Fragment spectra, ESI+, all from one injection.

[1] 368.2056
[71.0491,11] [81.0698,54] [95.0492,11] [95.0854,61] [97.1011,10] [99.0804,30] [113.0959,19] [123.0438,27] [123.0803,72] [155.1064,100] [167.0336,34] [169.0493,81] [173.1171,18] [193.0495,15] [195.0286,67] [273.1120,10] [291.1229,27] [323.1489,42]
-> Best ion formula, uncertain: C19H30NO6+. (p = 0.81). Elutes at 4.1 min.
Peak assignments: m/z 323.1489 C17H23O6+ loss of C2H7N | m/z 291.1229 C16H19O5+ loss of C3H11NO | m/z 273.1120 C16H17O4+ loss of C3H13NO2 | m/z 195.0286 C9H7O5+ | m/z 193.0495 C10H9O4+ | m/z 173.1171 C9H17O3+ | m/z 169.0493 C8H9O4+ | m/z 167.0336 C8H7O4+ | m/z 155.1064 C9H15O2+ | m/z 123.0803 C8H11O+ | m/z 123.0438 C7H7O2+ | m/z 113.0959 C7H13O+ | m/z 99.0804 C6H11O+ | m/z 97.1011 C7H13+ | m/z 95.0854 C7H11+ | m/z 95.0492 C6H7O+ | m/z 81.0698 C6H9+ | m/z 71.0491 C4H7O+

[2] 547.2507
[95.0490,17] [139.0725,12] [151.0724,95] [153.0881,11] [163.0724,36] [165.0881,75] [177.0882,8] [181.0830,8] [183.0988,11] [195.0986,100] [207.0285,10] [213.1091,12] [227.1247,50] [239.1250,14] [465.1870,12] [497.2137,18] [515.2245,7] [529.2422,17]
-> Low-mass fragments fit 95.0490 C6H7O+. Ranked ion formulas (unconfirmed): C27H40NaO10+ (score 0.34, explains 95%). Elutes at 4.1 min.

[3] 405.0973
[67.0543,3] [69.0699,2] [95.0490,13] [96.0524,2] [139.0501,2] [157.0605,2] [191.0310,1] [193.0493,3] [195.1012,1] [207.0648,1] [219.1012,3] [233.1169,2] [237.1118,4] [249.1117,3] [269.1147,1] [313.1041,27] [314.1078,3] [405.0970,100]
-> Likely formula C18H22O7S ([M+Na]+, ion C18H22NaO7S+). Likely class: Macrolides and analogues. A better scan would help confirm this. (p = 0.88). Elutes at 4.2 min.
Chance of each structure for C18H22O7S [M+Na]+: CC1CCCC(SCC(=O)O)CC(=O)c2c(O)cc(O)cc2CC(=O)O1 (in silico) 0.13 | not listed 0.87
Peak assignments: m/z 405.0970 precursor | m/z 313.1041 C16H18NaO5+ loss of C2H4O2S | m/z 269.1147 C15H18NaO3+ | m/z 249.1117 C14H17O4+ | m/z 237.1118 C13H17O4+ | m/z 233.1169 C14H17O3+ | m/z 219.1012 C13H15O3+ | m/z 207.0648 C11H11O4+ | m/z 195.1012 C11H15O3+ | m/z 193.0493 C10H9O4+ | m/z 191.0310 C8H8NaO4+ | m/z 95.0490 C6H7O+ | m/z 69.0699 C5H9+ | m/z 67.0543 C5H7+

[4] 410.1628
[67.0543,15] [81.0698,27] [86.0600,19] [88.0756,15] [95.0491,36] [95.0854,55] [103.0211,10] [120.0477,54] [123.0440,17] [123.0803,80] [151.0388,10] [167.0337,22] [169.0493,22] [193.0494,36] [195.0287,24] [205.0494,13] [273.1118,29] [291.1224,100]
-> Ranked ion formulas (unconfirmed): C20H28NO6S+ (score 0.82, explains 97%). Under C20H28NO6S+: main product ions: 291.1224 C16H19O5+, 273.1118 C16H17O4+, 205.0494 C11H9O4+, 195.0287 C9H7O5+, 193.0494 C10H9O4+, 169.0493 C8H9O4+, 167.0337 C8H7O4+, 151.0388 C8H7O3+, 123.0803 C8H11O+, 123.0440 C7H7O2+, 120.0477 C4H10NOS+, 103.0211 C4H7OS+, 95.0854 C7H11+, 95.0491 C6H7O+, 88.0756 C4H10NO+, 86.0600 C4H8NO+, 81.0698 C6H9+, 67.0543 C5H7+. Elutes at 4.2 min.

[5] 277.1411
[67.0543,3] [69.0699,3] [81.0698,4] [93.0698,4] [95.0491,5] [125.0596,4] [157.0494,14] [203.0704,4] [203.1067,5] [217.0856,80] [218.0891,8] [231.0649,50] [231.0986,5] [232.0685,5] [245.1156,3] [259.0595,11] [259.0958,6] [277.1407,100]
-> Best ion formula, uncertain: C14H22NaO4+. This ion alone may not settle the call. Elutes at 4.2 min.

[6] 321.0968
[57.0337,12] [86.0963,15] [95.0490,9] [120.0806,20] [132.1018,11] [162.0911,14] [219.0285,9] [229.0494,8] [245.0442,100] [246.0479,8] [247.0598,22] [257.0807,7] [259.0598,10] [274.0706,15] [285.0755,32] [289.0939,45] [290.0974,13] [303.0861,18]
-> Losses from the precursor: H2O to 303.0861, 2 H2O to 285.0755. Low-mass fragments fit 132.1018 C6H14NO2+, 120.0806 C8H10N+, 95.0490 C6H7O+, 86.0963 C5H12N+, 57.0337 C3H5O+. Possible markers: 120.0806 (phenylalanine immonium). Elutes at 4.3 min.

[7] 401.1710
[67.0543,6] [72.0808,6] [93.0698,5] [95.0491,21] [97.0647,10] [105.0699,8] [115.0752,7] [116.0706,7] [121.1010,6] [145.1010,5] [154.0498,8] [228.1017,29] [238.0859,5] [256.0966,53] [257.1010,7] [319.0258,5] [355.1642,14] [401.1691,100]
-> Ranked ion formulas (unconfirmed): C21H25N2O6+ (score 0.52, explains 93%). The first would be C21H24N2O6 as [M+H]+. Under C21H25N2O6+: main product ions: 355.1642 C20H23N2O4+, 256.0966 C15H14NO3+, 238.0859 C15H12NO2+, 228.1017 C14H14NO2+, 154.0498 C7H8NO3+, 145.1010 C11H13+, 121.1010 C9H13+, 116.0706 C5H10NO2+, 115.0752 C6H11O2+, 105.0699 C8H9+, 97.0647 C6H9O+, 95.0491 C6H7O+, 93.0698 C7H9+, 72.0808 C4H10N+, 67.0543 C5H7+. Elutes at 4.3 min.

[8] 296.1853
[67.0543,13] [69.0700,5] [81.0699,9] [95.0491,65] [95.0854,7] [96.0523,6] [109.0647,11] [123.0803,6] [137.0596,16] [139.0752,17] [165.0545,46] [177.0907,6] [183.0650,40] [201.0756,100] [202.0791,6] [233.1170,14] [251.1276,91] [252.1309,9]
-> Likely formula C16H22O4 ([M+NH4]+, ion C16H26NO4+). (p = 0.84). Elutes at 4.3 min.
Peak assignments: m/z 251.1276 C14H19O4+ loss of C2H7N | m/z 233.1170 C14H17O3+ loss of C2H9NO | m/z 183.0650 C9H11O4+ | m/z 177.0907 C11H13O2+ | m/z 165.0545 C9H9O3+ | m/z 139.0752 C8H11O2+ | m/z 137.0596 C8H9O2+ | m/z 123.0803 C8H11O+ | m/z 109.0647 C7H9O+ | m/z 95.0854 C7H11+ | m/z 95.0491 C6H7O+ | m/z 81.0699 C6H9+ | m/z 69.0700 C5H9+ | m/z 67.0543 C5H7+

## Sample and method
Study organism: Alternaria
Instrument: Q Exactive
Material: fungal culture extract
Method: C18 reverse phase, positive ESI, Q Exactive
Extract: ethyl acetate
Time: 3 weeks
Dataset: Chemical and Genetic Fungal Diversity
